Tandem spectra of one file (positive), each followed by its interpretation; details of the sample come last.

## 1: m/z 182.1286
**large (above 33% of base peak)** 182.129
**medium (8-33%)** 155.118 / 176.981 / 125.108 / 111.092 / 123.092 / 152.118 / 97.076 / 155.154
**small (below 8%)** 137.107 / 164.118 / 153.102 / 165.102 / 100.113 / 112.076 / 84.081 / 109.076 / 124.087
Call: Ion C9H16N3O+, likely [M+H]+ of C9H15N3O; structure open. Estimated probability 0.79. RT = 0.5 min.
Peaks: 84.081 = C5H10N+ (C4H6N2O lost) | 97.076 = C5H9N2+ (C4H7NO lost) | 100.113 = C6H14N+ (C3H2N2O lost) | 109.076 = C6H9N2+ (C3H7NO lost) | 111.092 = C6H11N2+ (C3H5NO lost) | 112.076 = C6H10NO+ (C3H6N2 lost) | 123.092 = C7H11N2+ (C2H5NO lost) | 124.087 = C6H10N3+ (C3H6O lost) | 125.108 = C7H13N2+ (C2H3NO lost) | 137.107 = C8H13N2+ (CH3NO lost) | 152.118 = C8H14N3+ (CH2O lost) | 153.102 = C8H13N2O+ (CH3N lost) | 155.118 = C8H15N2O+ (HCN lost) | 164.118 = C9H14N3+ (H2O lost) | 165.102 = C9H13N2O+ (NH3 lost) | 182.129 = C9H16N3O+ (precursor)

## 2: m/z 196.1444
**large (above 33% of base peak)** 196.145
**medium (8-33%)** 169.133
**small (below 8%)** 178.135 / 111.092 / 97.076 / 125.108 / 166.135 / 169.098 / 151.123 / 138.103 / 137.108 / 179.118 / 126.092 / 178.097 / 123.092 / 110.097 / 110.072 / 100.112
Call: Best ion formula, uncertain: C10H18N3O+. Estimated probability 0.67. RT = 0.5 min.
Peaks: 97.076 = C5H9N2+ (C5H9NO lost) | 100.112 = C6H14N+ (C4H4N2O lost) | 110.072 = C5H8N3+ (C5H10O lost) | 110.097 = C7H12N+ (C3H6N2O lost) | 111.092 = C6H11N2+ (C4H7NO lost) | 123.092 = C7H11N2+ (C3H7NO lost) | 125.108 = C7H13N2+ (C3H5NO lost) | 126.092 = C7H12NO+ (C3H6N2 lost) | 137.108 = C8H13N2+ (C2H5NO lost) | 138.103 = C7H12N3+ (C3H6O lost) | 151.123 = C9H15N2+ (CH3NO lost) | 166.135 = C9H16N3+ (CH2O lost) | 169.133 = C9H17N2O+ (HCN lost) | 178.135 = C10H16N3+ (H2O lost) | 179.118 = C10H15N2O+ (NH3 lost) | 196.145 = C10H18N3O+ (precursor)

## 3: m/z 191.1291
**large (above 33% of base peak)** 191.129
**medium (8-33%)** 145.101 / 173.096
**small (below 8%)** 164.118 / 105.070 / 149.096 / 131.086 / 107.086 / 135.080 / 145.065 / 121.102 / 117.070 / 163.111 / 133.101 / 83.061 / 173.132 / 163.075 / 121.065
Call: Losses from the precursor: HCN to 164.118. Low-mass fragments fit 149.096 C10H13O+, 145.101 C11H13+, 135.080 C9H11O+, 133.101 C10H13+, 131.086 C10H11+, 121.102 C9H13+, 121.065 C8H9O+, 117.070 C9H9+, 83.061 C4H7N2+. No formula scored well. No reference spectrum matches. RT = 0.5 min

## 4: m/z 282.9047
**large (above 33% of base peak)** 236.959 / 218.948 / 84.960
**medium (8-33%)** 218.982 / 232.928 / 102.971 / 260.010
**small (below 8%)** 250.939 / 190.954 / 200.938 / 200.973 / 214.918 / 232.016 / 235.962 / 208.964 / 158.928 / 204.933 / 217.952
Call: Likely inorganic or metal-containing ion. Estimated probability 0.80. RT = 0.5 min

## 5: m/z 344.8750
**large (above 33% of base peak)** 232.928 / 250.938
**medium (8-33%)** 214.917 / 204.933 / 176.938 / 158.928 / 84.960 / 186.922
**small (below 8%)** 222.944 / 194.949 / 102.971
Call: Likely inorganic or metal-containing ion. Estimated probability 0.80. RT = 0.5 min

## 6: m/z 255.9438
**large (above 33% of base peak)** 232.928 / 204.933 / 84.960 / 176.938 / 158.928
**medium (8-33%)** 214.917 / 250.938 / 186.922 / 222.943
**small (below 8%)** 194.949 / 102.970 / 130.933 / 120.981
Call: Likely inorganic or metal-containing ion. Estimated probability 0.80. RT = 0.5 min

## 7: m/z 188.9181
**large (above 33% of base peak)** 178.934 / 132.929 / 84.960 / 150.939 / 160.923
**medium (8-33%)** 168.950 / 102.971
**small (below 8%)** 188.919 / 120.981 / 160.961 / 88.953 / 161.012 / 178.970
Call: Likely inorganic or metal-containing ion. Estimated probability 0.80. RT = 0.6 min

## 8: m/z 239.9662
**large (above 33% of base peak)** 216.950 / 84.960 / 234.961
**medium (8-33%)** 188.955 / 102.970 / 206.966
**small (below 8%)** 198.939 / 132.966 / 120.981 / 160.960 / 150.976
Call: Likely inorganic or metal-containing ion. Estimated probability 0.80. RT = 0.6 min

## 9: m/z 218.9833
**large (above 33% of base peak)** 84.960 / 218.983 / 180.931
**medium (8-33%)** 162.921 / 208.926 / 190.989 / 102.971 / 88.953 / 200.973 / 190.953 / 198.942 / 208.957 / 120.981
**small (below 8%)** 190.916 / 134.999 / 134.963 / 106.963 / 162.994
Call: Likely inorganic or metal-containing ion. Estimated probability 0.80. RT = 0.6 min

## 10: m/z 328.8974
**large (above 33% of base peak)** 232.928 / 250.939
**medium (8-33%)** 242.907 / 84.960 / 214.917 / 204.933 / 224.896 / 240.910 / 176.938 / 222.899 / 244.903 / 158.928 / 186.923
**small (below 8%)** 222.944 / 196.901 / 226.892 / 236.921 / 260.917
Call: Likely inorganic or metal-containing ion. Estimated probability 0.80. RT = 0.6 min

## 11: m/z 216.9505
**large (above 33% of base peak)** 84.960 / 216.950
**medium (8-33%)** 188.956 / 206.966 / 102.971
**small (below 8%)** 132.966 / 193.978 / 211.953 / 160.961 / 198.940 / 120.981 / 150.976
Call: Likely inorganic or metal-containing ion. Estimated probability 0.80. RT = 0.6 min

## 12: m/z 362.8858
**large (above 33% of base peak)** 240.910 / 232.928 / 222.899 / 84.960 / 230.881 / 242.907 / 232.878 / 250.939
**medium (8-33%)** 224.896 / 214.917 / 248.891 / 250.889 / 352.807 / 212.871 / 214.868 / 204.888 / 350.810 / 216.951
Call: Likely inorganic or metal-containing ion. Estimated probability 0.65. RT = 0.6 min

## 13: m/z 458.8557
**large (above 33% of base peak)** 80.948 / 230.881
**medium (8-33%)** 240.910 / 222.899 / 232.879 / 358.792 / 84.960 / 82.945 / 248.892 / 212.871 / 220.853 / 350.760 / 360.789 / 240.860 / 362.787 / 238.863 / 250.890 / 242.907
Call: Likely inorganic or metal-containing ion. Estimated probability 0.65. RT = 0.6 min

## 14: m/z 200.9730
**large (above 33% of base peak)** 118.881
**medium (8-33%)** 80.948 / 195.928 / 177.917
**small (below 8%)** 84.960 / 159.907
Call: Likely inorganic or metal-containing ion. Estimated probability 0.65. RT = 0.6 min

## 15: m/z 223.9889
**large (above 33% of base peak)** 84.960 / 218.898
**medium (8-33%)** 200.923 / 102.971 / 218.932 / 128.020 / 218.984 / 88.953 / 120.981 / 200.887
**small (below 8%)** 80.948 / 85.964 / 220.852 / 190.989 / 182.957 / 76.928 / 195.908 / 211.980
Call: Likely inorganic or metal-containing ion. Estimated probability 0.80. RT = 0.6 min

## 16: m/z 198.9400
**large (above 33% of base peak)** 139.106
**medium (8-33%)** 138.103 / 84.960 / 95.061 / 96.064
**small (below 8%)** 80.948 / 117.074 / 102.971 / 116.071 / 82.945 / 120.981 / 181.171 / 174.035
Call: Likely inorganic or metal-containing ion. This scan alone may not settle the call. Estimated probability 0.78. RT = 0.6 min

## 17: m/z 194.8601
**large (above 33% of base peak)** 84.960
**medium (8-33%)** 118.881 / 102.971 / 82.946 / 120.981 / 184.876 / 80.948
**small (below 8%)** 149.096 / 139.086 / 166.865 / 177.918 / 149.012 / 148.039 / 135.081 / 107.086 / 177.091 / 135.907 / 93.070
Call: Likely inorganic or metal-containing ion. This scan alone may not settle the call. Estimated probability 0.78. RT = 0.6 min

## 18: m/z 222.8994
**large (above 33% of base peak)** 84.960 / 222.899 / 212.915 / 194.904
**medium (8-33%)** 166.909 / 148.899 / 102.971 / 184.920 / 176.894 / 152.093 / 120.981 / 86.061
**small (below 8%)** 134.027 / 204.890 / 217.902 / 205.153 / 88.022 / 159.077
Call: Likely inorganic or metal-containing ion. Estimated probability 0.80. RT = 0.6 min

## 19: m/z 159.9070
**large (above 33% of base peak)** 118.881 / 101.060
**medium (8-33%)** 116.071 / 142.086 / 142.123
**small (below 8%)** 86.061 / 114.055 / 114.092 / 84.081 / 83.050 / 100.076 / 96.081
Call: No formula scored well. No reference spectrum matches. RT = 0.6 min

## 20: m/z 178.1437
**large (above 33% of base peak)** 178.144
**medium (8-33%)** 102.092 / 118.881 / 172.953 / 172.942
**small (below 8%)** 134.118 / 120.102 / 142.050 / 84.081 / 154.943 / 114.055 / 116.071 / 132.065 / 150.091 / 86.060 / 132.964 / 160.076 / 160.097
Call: Ion C8H20NO3+, likely [M+H]+ of C8H19NO3; structure open. RT = 0.7 min

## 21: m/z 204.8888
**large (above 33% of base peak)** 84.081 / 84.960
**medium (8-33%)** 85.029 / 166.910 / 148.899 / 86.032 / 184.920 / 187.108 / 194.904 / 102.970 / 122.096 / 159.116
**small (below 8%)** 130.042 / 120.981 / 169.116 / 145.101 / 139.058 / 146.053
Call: Likely inorganic or metal-containing ion. Estimated probability 0.80. RT = 0.7 min

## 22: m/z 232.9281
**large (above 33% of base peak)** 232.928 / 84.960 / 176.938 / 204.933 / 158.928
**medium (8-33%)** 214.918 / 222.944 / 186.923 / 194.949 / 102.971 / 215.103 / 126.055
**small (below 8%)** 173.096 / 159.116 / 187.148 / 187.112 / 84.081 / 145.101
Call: Likely inorganic or metal-containing ion. Estimated probability 0.80. RT = 0.8 min

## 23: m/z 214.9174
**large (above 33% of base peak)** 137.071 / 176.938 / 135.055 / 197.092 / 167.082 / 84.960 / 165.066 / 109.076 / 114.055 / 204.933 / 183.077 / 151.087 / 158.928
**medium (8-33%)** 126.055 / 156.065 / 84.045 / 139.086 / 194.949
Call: Likely inorganic or metal-containing ion. This scan alone may not settle the call. Estimated probability 0.78. RT = 0.8 min

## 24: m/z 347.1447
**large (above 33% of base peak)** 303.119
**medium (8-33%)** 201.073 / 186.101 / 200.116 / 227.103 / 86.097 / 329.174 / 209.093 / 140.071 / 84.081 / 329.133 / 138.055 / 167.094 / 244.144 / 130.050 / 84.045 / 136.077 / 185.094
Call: Low-mass fragments fit 140.071 C7H10NO2+, 130.050 C5H8NO3+, 86.097 C5H12N+, 84.081 C5H10N+, 84.045 C4H6NO+. Often a marker: 86.097 (leucine or isoleucine immonium), 84.081 (lysine or pipecolate immonium); isomers are possible. No formula scored well. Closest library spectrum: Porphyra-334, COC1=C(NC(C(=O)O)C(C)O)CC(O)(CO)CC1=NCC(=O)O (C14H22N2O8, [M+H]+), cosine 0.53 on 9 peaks; too weak to name it. RT = 0.9 min

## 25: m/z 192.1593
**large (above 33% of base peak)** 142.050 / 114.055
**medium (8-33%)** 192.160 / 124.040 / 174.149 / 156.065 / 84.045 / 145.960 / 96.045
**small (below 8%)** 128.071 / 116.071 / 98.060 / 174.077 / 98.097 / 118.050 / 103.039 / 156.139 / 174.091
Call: Best ion formula, uncertain: C9H22NO3+. Much of the strong signal is not assigned to this ion. RT = 0.9 min

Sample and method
Source given for the study: environmental samples
MS platform: Q Exactive
Preparation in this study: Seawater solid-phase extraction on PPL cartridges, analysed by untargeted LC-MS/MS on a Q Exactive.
Extract: PPL solid-phase extraction
Material: coastal sea water DOM
Dataset: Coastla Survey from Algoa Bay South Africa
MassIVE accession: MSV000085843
